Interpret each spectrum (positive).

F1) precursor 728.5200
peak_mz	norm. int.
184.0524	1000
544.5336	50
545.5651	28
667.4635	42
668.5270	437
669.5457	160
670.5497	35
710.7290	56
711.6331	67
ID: A weak lead: PC 32:3, C40H74NO8P, [M+H]+. A better scan would help confirm this. (p = 0.67). Retention 2936 s.

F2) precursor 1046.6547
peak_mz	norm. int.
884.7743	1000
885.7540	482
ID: Tentative composition C52H97NNaO18+. A better scan would help confirm this. Retention 2940 s.

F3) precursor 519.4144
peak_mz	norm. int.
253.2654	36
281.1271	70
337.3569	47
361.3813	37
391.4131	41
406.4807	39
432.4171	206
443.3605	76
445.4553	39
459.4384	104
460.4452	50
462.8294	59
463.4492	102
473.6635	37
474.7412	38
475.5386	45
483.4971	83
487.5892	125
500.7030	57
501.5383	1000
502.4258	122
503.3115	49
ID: Tentative composition C31H55N2O4+. A better scan would help confirm this. Some main peaks are unassigned, so the spectrum may be mixed. Retention 2945 s.

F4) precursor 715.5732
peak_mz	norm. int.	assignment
184.1088	1000	C6H19NO3P+
531.5087	30
655.5338	185
656.5518	143
697.6709	169
ID: Tentative composition C40H80N2O6P+. (p = 0.65). Retention 2946 s.

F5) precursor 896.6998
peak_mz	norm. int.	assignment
227.2000	975	C14H27O2+
255.2310	886	C16H31O2+
283.2624	1000	C18H35O2+
ID: [M+NH4]+ of C48H94O13; a weak lead is CCCCCCCCCCCCCCCC(=O)OCCOCCOCCOCCOCCOCCOCCOCCOCCOCCOC(=O)CCCCCCCCCCC or something close to it. (p = 0.51). Retention 2952 s.
Possible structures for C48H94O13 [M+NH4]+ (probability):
CCCCCCCCCCCCCCCC(=O)OCCOCCOCCOCCOCCOCCOCCOCCOCCOCCOC(=O)CCCCCCCCCCC (47%)
something else (53%)

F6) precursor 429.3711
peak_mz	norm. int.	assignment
98.9841	32
135.0801	23
149.0446	71
149.0594	61	C9H9O2+
165.0907	36
173.0957	281	C12H13O+
177.0907	43	C11H13O2+
187.1114	37
201.1269	1000	C14H17O+
219.1373	73	C14H19O2+
243.1737	45	C17H23O+
324.9859	20
341.0168	52
352.3930	26
359.0276	87
429.3719	723	C29H49O2+ precursor
ID: Tentative composition C29H49O2+. (p = 0.68). Retention 2962 s.
Possible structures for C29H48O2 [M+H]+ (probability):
Cc1c(C)c2c(c(C)c1O)C=CC(C)(CCCC(C)CCCC(C)CCCC(C)C)O2 (10%)
something else (90%)

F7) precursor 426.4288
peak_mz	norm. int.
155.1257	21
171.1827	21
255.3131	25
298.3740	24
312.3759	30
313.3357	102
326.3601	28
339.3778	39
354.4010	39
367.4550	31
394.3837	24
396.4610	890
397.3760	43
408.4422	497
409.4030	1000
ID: Composition C27H56NO2+; not identified further. Some main peaks are unassigned, so the spectrum may be mixed. Retention 2963 s.

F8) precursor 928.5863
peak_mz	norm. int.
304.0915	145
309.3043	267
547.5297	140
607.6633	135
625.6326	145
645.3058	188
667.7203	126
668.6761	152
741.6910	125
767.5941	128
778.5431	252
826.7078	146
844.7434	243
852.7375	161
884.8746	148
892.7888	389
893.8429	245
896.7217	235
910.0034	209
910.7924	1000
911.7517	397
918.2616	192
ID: Tentative composition C49H87NO13P+. Another ion of the same compound would help confirm this. Some main peaks are unassigned, so the spectrum may be mixed. Retention 2968 s.

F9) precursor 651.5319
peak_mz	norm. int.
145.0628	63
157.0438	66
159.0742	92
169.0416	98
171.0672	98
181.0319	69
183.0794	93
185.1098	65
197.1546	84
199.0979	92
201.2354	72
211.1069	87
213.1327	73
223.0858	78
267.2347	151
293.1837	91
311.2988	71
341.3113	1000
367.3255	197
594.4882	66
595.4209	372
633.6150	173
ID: Composition C43H71O4+; not identified further. A better scan would help confirm this. Some main peaks are unassigned, so the spectrum may be mixed. Retention 2972 s.

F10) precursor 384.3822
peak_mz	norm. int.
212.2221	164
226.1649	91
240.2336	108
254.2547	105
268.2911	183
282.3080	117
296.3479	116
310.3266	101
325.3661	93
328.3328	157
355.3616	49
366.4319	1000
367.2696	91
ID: Tentative composition C24H50NO2+. Retention 2973 s.

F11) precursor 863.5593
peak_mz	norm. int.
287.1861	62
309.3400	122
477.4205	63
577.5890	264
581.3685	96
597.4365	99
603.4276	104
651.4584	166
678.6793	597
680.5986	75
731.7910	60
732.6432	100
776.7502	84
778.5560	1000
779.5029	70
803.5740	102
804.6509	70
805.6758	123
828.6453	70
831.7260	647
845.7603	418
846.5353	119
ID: Tentative composition C45H84O13P+. Another ion of the same compound would help confirm this. Retention 2987 s.

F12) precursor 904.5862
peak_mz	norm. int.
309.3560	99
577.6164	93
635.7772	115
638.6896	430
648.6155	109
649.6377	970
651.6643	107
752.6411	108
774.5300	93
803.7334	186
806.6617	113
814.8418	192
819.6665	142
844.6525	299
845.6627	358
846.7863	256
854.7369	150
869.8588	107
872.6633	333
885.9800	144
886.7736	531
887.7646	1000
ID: Tentative composition C47H87NO13P+. Some main peaks are unassigned, so the spectrum may be mixed. Retention 2995 s.

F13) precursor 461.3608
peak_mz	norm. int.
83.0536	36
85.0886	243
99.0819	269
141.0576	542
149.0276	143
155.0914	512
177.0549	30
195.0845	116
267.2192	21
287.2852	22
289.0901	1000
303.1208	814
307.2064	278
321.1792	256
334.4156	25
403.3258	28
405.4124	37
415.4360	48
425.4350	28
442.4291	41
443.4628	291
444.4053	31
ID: Tentative composition C29H49O4+. A better scan would help confirm this. Some main peaks are unassigned, so the spectrum may be mixed. Retention 3000 s.

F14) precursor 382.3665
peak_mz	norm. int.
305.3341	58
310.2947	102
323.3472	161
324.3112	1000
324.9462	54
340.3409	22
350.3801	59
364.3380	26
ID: Tentative composition C24H48NO2+. A better scan would help confirm this. Some main peaks are unassigned, so the spectrum may be mixed. Retention 3001 s.

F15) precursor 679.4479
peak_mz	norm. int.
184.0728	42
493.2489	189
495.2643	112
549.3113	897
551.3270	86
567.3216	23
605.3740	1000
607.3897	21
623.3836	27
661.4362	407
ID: Neutral losses: H2O to 661.4362. Formula candidates: C49H59O2+ (score 0.45, explains 96%). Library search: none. Retention 3004 s.

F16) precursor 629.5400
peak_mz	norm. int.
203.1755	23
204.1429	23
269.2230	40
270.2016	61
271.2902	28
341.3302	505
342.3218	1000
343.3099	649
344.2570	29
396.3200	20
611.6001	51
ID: Tentative composition C41H71O4+. What was isolated is the M+2 isotope of that ion. Retention 3005 s.

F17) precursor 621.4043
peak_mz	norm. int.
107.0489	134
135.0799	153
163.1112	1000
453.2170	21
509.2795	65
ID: Formula candidates: C39H58O4P+ (score 0.21, explains 100%). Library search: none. Retention 3006 s.

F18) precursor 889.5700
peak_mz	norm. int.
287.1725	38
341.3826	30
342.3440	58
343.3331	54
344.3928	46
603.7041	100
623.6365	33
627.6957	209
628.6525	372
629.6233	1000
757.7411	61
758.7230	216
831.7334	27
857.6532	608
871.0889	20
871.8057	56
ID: A weak lead: PI 38:4, C47H83O13P, [M+H]+. What was isolated is the M+2 isotope of that ion. (p = 0.68). Retention 3013 s.

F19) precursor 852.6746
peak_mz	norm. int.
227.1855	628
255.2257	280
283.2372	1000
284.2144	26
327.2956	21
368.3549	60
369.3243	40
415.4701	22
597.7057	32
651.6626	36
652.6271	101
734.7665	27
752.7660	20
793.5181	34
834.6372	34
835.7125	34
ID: Composition C46H94NO12+; not identified further. A better scan would help confirm this. Some main peaks are unassigned, so the spectrum may be mixed. Retention 3017 s.

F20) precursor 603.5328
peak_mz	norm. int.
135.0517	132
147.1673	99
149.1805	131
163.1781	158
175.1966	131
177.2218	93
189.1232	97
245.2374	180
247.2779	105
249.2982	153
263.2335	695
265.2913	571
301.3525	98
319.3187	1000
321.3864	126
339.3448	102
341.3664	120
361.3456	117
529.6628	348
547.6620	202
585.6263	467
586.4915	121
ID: Tentative composition C39H71O4+. Retention 3023 s.

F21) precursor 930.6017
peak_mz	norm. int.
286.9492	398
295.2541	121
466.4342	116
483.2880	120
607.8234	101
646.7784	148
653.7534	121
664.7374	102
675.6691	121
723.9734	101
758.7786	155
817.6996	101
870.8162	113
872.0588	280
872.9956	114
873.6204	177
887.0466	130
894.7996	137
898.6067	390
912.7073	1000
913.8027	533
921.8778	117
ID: Tentative composition C49H89NO13P+. Some main peaks are unassigned, so the spectrum may be mixed. Retention 3032 s.

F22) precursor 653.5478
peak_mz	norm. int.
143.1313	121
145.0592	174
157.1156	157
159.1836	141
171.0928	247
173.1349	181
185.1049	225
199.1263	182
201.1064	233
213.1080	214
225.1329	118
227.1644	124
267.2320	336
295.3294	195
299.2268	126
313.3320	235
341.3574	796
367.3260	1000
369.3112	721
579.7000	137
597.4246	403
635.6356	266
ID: Composition C43H73O4+; not identified further. A better scan would help confirm this. Some main peaks are unassigned, so the spectrum may be mixed. Retention 3033 s.

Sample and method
Sample origin: Homo sapiens
Acquired on: LTQ Orbitrap Velos
Treatment: mock infection (control)
Material: primary lung fibroblasts
Time: 0 h
Method: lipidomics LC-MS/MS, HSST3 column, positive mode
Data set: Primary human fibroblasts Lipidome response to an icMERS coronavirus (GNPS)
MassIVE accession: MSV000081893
